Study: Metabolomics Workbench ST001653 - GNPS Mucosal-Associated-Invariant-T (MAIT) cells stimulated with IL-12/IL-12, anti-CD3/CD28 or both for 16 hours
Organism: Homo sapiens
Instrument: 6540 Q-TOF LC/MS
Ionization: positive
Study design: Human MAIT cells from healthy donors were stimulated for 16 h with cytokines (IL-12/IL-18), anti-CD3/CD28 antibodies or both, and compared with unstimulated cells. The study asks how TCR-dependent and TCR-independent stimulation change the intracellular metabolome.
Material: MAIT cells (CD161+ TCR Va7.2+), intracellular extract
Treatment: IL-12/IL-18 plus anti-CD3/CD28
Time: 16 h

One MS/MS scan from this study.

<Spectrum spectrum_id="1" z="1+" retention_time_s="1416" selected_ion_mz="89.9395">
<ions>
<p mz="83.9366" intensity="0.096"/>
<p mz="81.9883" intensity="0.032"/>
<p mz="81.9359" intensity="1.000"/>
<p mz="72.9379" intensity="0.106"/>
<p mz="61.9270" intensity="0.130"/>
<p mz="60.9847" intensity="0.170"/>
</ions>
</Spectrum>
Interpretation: Likely inorganic or metal-containing ion. Confidence 0.80.
